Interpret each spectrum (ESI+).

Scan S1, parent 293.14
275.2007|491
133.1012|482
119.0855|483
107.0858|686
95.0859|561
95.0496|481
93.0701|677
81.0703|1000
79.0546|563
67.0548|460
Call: Fragments with one fitting formula: 119.0855 C9H11+, 107.0858 C8H11+, 95.0859 C7H11+, 95.0496 C6H7O+, 93.0701 C7H9+, 81.0703 C6H9+, 79.0546 C6H7+, 67.0548 C5H7+. It comes off at 3.9 min.

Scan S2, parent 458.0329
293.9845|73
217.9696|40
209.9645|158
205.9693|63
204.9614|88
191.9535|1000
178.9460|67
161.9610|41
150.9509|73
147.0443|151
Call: Reads as inorganic or metal-containing ion. Confidence 0.80. It comes off at 1.4 min.

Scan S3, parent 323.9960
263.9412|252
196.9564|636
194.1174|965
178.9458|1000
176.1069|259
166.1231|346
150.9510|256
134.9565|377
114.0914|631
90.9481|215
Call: Reads as inorganic or metal-containing ion. Confidence 0.65. It comes off at 1.6 min.

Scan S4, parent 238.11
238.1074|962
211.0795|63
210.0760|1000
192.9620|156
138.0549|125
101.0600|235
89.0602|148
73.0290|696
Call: Fragments with one fitting formula: 101.0600 C5H9O2+, 89.0602 C4H9O2+, 73.0290 C3H5O2+. It comes off at 1.1 min.

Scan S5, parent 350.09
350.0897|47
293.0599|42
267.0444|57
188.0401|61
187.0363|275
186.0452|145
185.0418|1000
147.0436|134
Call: Unassigned. It comes off at 1.4 min.

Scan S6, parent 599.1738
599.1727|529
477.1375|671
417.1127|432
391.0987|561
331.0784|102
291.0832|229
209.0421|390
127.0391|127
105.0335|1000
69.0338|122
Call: Fragments with one fitting formula: 127.0391 C6H7O3+, 69.0338 C4H5O+. It comes off at 3.8 min.

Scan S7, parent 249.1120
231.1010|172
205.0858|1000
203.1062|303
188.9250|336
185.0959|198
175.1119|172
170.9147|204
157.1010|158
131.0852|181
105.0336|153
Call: Fragments with one fitting formula: 157.1010 C12H13+, 131.0852 C10H11+. It comes off at 1.5 min.

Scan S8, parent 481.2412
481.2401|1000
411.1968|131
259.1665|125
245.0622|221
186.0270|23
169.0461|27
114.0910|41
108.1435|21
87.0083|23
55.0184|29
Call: Fragments with one fitting formula: 87.0083 C3H3O3+, 55.0184 C3H3O+. It comes off at 3.3 min.

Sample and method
Species: Euphorbiaceae
Instrument: Q-Exactive Plus
Preparation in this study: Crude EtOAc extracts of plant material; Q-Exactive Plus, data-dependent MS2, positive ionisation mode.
Extract: ethyl acetate
Method: Q-Exactive Plus, ddMS2, positive mode
Setting: New Caledonia
Material: plant crude extract
Study: New Caledonian Euphorbiaceae part1
